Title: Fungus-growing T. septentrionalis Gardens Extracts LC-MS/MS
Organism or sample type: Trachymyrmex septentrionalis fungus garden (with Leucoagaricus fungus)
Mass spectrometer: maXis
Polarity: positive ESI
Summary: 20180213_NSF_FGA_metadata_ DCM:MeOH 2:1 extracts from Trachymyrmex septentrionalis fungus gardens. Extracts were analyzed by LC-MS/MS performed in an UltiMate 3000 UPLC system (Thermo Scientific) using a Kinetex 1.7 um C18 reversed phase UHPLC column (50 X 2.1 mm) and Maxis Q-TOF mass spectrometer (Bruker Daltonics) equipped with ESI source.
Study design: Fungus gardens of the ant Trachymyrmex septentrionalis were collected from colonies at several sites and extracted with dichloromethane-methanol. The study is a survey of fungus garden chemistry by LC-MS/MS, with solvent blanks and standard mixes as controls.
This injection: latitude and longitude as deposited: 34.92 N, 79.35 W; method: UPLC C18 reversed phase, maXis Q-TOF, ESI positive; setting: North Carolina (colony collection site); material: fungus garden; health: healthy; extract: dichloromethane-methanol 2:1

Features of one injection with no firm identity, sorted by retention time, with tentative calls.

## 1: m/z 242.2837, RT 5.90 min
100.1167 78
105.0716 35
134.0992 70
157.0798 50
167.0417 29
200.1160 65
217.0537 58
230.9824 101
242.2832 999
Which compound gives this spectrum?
Tentative composition C16H36N+.

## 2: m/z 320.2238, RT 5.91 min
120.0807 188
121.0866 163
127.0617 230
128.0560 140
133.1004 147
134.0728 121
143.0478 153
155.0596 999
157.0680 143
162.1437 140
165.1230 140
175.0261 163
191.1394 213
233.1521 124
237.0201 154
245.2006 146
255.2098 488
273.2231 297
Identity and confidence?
Small ions: 121.0866 C5H13O3+, 120.0807 C8H10N+. Often a marker: 120.0807 (phenylalanine immonium); isomers are possible. No confident formula. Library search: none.

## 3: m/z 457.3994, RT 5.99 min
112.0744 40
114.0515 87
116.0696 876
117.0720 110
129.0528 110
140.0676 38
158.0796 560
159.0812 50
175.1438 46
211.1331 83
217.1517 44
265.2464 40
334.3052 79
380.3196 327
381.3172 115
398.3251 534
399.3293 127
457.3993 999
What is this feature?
Neutral losses: C3H9N to 398.3251. Small ions: 116.0696 C5H10NO2+. No confident formula. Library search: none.

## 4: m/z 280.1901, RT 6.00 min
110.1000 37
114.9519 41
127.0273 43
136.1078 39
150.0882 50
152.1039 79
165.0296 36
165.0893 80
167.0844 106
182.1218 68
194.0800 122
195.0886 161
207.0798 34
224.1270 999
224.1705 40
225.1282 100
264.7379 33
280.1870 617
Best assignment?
Neutral losses: C4H8 to 224.1270. Candidate ion formulas, none certain: C16H26NO3+ 0.74. If right, neutral C16H25NO3, [M+H]+. Assuming C16H26NO3+: main product ions: 224.1270 C12H18NO3+, 194.0800 C10H12NO3+, 167.0844 C13H11+. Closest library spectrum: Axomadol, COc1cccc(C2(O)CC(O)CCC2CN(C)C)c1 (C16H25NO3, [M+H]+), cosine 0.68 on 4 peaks; too weak to name it.

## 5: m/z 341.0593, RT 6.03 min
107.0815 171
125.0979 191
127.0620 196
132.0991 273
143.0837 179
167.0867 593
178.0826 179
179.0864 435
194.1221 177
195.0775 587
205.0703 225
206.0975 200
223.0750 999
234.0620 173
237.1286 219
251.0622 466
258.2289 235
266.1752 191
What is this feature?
Tentative composition C20H14NaO2S+. This ion alone may not settle the call. Much of the strong signal is not assigned to this ion.

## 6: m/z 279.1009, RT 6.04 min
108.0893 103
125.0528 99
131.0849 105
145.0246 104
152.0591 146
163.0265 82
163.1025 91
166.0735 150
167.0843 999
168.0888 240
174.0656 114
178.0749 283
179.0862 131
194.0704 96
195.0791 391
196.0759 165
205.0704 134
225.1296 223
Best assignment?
Ion formula C18H15O3+; adduct and structure open. Much of the strong signal is not assigned to this ion.

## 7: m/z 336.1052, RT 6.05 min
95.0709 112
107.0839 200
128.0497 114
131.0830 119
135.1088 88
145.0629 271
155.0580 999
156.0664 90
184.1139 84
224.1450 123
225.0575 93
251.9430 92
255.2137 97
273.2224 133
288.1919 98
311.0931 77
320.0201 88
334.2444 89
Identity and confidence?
Small ions: 156.0664 C7H10NO3+, 128.0497 C9H6N+. No confident formula. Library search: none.

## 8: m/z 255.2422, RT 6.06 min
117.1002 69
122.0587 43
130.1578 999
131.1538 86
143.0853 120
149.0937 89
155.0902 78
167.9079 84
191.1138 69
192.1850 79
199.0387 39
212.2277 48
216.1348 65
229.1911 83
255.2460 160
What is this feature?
Small ions: 131.1538 C7H19N2+. No confident formula. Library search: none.

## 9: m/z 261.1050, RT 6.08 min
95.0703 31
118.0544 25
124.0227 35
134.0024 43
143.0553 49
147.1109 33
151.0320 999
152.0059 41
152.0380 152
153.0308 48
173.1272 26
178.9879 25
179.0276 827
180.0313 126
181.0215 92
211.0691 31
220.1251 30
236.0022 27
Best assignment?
Candidate ion formulas, none certain: C14H17N2OS+ 0.19. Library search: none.

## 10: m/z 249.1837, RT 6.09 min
113.9595 60
119.0498 48 C8H7O+ loss of C8H18O
137.0600 186 C8H9O2+ loss of C8H16
145.0619 57
161.1313 52 C12H17+ loss of C4H8O2
173.9963 51
177.0889 57
193.1225 999 C12H17O2+ loss of C4H8
194.1158 59
203.0842 57
204.1103 47
215.0806 52
229.1072 46
233.1408 41
234.1028 100
235.0745 42
247.1067 73
249.1823 268 C16H25O2+ precursor
Identity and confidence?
Tentative composition C16H25O2+. (p = 0.86)

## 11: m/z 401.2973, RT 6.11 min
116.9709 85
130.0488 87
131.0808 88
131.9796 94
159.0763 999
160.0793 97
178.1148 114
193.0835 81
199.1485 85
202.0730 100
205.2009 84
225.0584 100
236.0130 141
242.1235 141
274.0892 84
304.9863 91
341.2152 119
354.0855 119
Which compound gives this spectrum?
Small ions: 131.0808 C5H11N2O2+. No confident formula. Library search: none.

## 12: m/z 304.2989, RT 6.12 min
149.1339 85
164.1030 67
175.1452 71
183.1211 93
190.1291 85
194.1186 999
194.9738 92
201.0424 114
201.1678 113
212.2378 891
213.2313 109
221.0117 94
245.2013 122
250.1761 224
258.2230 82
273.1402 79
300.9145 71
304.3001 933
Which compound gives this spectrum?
Tentative composition C21H38N+.

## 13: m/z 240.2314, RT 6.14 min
102.0882 205
103.0044 42
106.0391 52
134.1046 52
143.0855 74
145.0985 89
146.1061 62
158.1006 76
158.1532 999 C9H20NO+ loss of C6H10
158.1913 36
159.1514 199
166.0751 56
184.0856 41
188.1109 47
210.1385 32
211.0899 49
224.0163 51
240.2344 36 C15H30NO+ precursor
What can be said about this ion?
Tentative composition C15H30NO+. (p = 0.68)

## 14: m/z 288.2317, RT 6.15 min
117.0707 82 C9H9+ loss of C10H21NO
129.0705 81 C10H9+ loss of C9H21NO
131.0867 64 C10H11+ loss of C9H19NO
135.1119 63
143.0876 74
146.1125 61
147.0804 999 C10H11O+ loss of C9H19N
148.0847 102
152.9995 84
184.1166 90
188.0188 69
189.1250 256
189.1639 65 C14H21+ loss of C5H9NO
196.0131 63
198.1079 67
205.0407 286
206.0281 57
271.0919 83
What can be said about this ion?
Tentative composition C19H30NO+. (p = 0.86)

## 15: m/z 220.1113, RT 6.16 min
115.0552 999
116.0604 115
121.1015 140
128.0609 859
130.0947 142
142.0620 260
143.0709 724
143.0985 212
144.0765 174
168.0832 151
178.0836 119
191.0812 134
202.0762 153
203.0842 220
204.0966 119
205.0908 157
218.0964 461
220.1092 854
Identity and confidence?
Neutral losses: NH3 to 203.0842. Small ions: 115.0552 C9H7+. No confident formula. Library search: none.

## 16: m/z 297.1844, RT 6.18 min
105.0696 473 C8H9+ loss of C12H16O2
115.0527 161
128.0569 223
133.1012 255 C10H13+ loss of C10H12O2
139.0963 210
141.0652 203
147.0755 312
163.0763 823 C10H11O2+ loss of C10H14
175.1038 194
177.1272 225 C12H17O+ loss of C8H8O
191.1463 220
193.1200 192
200.1218 139
219.1410 157
223.1126 175 C16H15O+ loss of C4H10O
241.1216 999 C16H17O2+ loss of C4H8
253.1887 161
297.1874 260 C20H25O2+ precursor
Identity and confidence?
Likely formula C20H24O2 ([M+H]+, ion C20H25O2+). (p = 0.75)

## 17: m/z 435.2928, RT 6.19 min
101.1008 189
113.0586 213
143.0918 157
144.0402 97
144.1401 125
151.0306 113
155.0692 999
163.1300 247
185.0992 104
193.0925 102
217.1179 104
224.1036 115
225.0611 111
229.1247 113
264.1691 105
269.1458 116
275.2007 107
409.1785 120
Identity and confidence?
Tentative composition C22H43O8+. This scan alone may not settle the call. Much of the strong signal is not assigned to this ion.

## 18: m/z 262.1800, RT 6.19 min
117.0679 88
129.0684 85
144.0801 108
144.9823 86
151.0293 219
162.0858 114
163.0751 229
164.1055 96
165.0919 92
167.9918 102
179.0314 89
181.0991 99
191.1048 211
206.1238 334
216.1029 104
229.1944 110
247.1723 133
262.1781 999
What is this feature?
Likely formula C16H23NO2 ([M+H]+, ion C16H24NO2+).

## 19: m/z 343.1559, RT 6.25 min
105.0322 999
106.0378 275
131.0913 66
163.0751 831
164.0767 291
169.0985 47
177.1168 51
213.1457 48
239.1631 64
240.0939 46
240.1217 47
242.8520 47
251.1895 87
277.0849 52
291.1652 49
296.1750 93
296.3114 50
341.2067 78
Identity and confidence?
Tentative composition C20H23O5+.

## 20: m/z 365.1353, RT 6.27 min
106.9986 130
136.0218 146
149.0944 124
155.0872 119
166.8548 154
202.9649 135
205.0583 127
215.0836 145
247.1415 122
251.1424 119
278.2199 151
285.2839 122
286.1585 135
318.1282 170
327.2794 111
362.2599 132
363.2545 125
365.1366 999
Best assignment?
Tentative composition C20H22NaO5+. This ion alone may not settle the call. Much of the strong signal is not assigned to this ion.

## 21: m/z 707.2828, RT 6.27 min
207.0781 121 C13H12NaO+
248.1182 999
249.1179 117
250.1118 46
257.1225 84 C9H21O8+
258.1329 43
259.7952 43
365.1333 146
366.1382 49
413.1469 138 C19H25O10+
414.1508 51
415.1436 45
476.2524 333
476.7541 173
477.2560 57
477.7580 45
478.2533 104
480.2645 45
Best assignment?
Tentatively Di(propylene glycol) dibenzoate, CC(COCC(C)OC(=O)c1ccccc1)OC(=O)c1ccccc1 or a related isomer (C20H22O5, [2M+Na]+). This ion alone may not settle the call. (p = 0.69)

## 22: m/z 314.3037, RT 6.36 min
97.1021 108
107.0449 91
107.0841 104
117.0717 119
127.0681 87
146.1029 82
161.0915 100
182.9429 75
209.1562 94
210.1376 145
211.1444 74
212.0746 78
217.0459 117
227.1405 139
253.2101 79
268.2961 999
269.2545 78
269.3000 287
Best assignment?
Small ions: 97.1021 C7H13+. No confident formula. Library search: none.

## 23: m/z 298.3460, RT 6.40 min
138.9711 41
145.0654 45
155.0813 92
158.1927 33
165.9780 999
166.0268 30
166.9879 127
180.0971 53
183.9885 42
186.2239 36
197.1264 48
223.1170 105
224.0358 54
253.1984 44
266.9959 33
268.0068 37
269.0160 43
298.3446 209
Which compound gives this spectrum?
Tentative composition C20H44N+. Much of the strong signal is not assigned to this ion.

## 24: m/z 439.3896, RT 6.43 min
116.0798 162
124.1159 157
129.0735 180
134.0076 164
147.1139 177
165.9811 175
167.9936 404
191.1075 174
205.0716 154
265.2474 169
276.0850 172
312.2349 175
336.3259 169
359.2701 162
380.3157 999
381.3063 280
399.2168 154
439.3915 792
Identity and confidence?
Neutral losses: C3H9N to 380.3157. No confident formula. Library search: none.

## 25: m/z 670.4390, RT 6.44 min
187.1066 254
222.0874 289 C10H12N3O3+
231.1682 975
238.2209 381
256.1302 767 C11H18N3O4+
266.2115 804 C16H28NO2+
274.1400 530 C11H20N3O5+
284.2226 465 C16H30NO3+
325.2469 458
335.2346 588
336.2325 309 C23H30NO+
353.2378 662 C14H33N4O6+
404.2514 430 C17H34N5O6+
422.2625 999
440.2722 421 C17H38N5O8+
457.3028 374 C22H41N4O6+
511.3437 245
622.0300 261
Best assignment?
Tentatively Stephensiolide I, CCCCCCCCCCCC(=O)NC1C(=O)NC(CO)C(=O)NC(CO)C(=O)NC(C(C)C)C(=O)NC(C(C)CC)C(=O)OC1C or a related isomer (C33H59N5O9, [M+H]+). (p = 0.51).
Candidates for C33H59N5O9 [M+H]+, with the chance of each: Stephensiolide I, CCCCCCCCCCCC(=O)NC1C(=O)NC(CO)C(=O)NC(CO)C(=O)NC(C(C)C)C(=O)NC(C(C)CC)C(=O)OC1C, p=26%; something else, p=74%
